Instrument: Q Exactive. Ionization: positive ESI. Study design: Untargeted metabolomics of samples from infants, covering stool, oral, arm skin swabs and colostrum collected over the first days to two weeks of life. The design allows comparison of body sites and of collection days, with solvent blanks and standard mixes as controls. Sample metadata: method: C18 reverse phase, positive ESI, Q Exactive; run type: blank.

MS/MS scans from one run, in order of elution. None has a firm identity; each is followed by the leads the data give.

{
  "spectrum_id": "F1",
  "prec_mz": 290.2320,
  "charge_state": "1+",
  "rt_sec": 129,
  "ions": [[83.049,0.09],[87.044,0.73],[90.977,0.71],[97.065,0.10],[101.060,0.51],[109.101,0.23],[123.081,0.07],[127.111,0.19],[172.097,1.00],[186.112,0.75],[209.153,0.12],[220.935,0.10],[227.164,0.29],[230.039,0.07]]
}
Ion formula C15H32NO4+; adduct and structure open. A better scan would help confirm this. Some main peaks are unassigned, so the spectrum may be mixed.

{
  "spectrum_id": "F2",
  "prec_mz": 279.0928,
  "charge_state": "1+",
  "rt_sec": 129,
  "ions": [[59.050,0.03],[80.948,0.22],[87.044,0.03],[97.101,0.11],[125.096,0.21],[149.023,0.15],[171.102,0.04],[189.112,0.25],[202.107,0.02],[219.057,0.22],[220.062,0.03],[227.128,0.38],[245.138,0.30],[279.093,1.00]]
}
Tentative composition C18H16OP+. A better scan would help confirm this.

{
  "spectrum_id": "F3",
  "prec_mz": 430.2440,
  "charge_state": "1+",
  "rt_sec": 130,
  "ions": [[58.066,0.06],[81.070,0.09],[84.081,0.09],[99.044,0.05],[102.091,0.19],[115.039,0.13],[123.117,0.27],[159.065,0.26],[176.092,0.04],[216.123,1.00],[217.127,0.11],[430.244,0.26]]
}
Fragment formulas: 216.123 C10H18NO4+, 159.065 C7H11O4+, 123.117 C9H15+, 102.091 C5H12NO+. Likely COC(=O)CCC(=O)OCCN1C(C)(C)CC(OC(=O)CCC(=O)OC)CC1(C)C (C21H35NO8, [M+H]+). Class: Carboxylic acids and derivatives. Estimated probability 0.78.
Structure candidates for C21H35NO8 [M+H]+, most likely first: 78% COC(=O)CCC(=O)OCCN1C(C)(C)CC(OC(=O)CCC(=O)OC)CC1(C)C; 22% not listed
